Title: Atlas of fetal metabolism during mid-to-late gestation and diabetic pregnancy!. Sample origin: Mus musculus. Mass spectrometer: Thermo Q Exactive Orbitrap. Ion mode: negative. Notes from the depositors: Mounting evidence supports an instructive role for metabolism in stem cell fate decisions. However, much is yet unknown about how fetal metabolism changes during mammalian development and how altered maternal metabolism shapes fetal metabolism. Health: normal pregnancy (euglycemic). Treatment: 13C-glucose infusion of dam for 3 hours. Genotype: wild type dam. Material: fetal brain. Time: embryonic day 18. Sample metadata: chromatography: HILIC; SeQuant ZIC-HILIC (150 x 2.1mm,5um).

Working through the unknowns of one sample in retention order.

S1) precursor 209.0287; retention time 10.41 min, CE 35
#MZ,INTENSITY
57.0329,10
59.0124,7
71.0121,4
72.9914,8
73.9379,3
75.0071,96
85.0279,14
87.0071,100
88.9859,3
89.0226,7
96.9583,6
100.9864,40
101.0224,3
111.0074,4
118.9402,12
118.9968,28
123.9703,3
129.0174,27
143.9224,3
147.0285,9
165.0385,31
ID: Ion C6H9O8-, likely [M-H]- of C6H10O8; structure open. Some main peaks are unassigned, so the spectrum may be mixed.

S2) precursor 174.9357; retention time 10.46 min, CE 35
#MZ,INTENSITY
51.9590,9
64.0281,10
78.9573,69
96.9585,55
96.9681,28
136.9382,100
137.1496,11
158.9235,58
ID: Reads as inorganic or metal-containing ion.

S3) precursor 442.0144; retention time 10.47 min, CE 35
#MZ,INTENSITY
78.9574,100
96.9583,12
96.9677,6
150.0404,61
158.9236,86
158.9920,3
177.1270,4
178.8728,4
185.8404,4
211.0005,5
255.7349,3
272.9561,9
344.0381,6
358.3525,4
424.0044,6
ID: Main product ions: 424.0044 C10H12N5O10P2-, 344.0381 C10H11N5O7P-, 150.0404 C4H8NO5-. Likely Guanosine diphosphate, Nc1nc(=O)c2ncn(C3OC(COP(=O)(O)OP(=O)(O)O)C(O)C3O)c2[nH]1 (C10H15N5O11P2, [M-H]-). Some main peaks are unassigned, so the spectrum may be mixed.

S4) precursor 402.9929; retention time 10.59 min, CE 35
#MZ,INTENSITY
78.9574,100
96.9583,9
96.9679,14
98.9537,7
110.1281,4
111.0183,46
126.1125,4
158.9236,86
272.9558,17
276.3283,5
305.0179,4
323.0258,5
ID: The ion is C9H13N2O12P2-. Some main peaks are unassigned, so the spectrum may be mixed.

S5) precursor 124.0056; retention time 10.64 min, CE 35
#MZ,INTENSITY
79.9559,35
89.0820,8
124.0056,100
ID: Reads as inorganic or metal-containing ion. A better scan would help confirm this.

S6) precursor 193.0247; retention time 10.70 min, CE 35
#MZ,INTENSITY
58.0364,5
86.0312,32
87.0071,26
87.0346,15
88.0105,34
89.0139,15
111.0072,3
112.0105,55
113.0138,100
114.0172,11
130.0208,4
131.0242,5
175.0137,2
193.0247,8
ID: The ion is C6H7O7-. What was isolated is the M+2 isotope of that ion.

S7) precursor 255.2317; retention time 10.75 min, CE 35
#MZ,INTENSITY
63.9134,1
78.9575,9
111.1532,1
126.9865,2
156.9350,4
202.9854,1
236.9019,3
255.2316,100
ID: Best ion formula, uncertain: C16H31O2-.

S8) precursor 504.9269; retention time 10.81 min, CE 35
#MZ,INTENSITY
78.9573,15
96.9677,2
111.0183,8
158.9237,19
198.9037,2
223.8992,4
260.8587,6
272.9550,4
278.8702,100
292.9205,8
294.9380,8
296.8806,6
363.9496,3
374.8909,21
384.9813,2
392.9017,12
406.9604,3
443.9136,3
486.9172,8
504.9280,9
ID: Reads as inorganic or metal-containing ion.

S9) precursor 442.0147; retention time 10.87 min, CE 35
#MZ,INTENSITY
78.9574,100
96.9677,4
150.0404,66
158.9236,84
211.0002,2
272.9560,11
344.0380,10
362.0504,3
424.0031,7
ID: Fragments: 424.0031 C10H12N5O10P2-, 344.0380 C10H11N5O7P-, 150.0404 C4H8NO5-. Likely Guanosine diphosphate, Nc1nc(=O)c2ncn(C3OC(COP(=O)(O)OP(=O)(O)O)C(O)C3O)c2[nH]1 (C10H15N5O11P2, [M-H]-). Some main peaks are unassigned, so the spectrum may be mixed.

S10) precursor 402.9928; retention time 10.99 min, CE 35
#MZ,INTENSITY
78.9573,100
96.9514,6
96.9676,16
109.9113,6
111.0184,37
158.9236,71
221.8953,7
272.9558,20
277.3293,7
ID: The ion is C9H13N2O12P2-. Some main peaks are unassigned, so the spectrum may be mixed.

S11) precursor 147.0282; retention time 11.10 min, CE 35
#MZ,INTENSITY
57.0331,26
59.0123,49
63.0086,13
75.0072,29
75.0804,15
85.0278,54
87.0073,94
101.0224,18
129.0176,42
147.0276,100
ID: Neutral losses: H2O to 129.0176, CH2O2 to 101.0224, C2H4O2 to 87.0073. No confident formula. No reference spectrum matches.

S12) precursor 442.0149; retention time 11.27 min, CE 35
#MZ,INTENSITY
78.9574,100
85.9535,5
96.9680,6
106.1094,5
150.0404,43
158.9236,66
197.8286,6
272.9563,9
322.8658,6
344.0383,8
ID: Assigned ions: 344.0383 C10H11N5O7P-, 150.0404 C4H8NO5-. Likely Guanosine diphosphate, Nc1nc(=O)c2ncn(C3OC(COP(=O)(O)OP(=O)(O)O)C(O)C3O)c2[nH]1 (C10H15N5O11P2, [M-H]-). Some main peaks are unassigned, so the spectrum may be mixed.

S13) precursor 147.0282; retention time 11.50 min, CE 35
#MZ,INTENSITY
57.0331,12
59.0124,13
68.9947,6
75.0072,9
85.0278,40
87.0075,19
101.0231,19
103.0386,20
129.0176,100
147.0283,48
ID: Neutral losses: H2O to 129.0176, CO2 to 103.0386, CH2O2 to 101.0231, C2H4O2 to 87.0075. Best ion formula, uncertain: C5H7O5-. A better scan would help confirm this.

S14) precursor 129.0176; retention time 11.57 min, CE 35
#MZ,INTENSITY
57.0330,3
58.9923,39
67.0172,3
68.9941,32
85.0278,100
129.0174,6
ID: Neutral losses: CO2 to 85.0278. Best ion formula, uncertain: C5H5O4-. The spectrum may be mixed.

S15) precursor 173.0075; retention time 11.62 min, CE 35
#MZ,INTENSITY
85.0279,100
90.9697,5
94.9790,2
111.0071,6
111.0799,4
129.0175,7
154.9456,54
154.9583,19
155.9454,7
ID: The ion is C6H5O6-. A better scan would help confirm this. Some main peaks are unassigned, so the spectrum may be mixed.

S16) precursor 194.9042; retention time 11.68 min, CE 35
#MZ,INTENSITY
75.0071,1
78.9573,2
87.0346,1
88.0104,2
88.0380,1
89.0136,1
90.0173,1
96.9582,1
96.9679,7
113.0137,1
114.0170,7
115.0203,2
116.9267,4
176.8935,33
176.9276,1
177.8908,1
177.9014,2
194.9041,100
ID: Reads as inorganic or metal-containing ion.

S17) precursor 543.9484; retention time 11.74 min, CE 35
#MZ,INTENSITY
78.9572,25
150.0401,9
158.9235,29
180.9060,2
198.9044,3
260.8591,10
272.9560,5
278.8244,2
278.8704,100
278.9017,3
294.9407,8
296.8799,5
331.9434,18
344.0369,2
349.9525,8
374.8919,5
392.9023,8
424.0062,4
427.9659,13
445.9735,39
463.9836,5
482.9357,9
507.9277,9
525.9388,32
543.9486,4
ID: Reads as inorganic or metal-containing ion.

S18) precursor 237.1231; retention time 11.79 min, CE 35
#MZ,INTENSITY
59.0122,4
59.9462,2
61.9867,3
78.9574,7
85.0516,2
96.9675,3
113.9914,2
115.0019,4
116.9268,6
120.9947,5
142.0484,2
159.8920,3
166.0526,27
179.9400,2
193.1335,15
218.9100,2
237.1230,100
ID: Neutral losses: CO2 to 193.1335. Best ion formula, uncertain: C12H17N2O3-. A better scan would help confirm this.

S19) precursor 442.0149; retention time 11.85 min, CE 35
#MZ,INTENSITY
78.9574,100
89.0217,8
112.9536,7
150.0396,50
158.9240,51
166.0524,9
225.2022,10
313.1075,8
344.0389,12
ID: Neutral losses: H3PO4 to 344.0389. Likely Guanosine diphosphate, Nc1nc(=O)c2ncn(C3OC(COP(=O)(O)OP(=O)(O)O)C(O)C3O)c2[nH]1 (C10H15N5O11P2, [M-H]-). Some main peaks are unassigned, so the spectrum may be mixed.
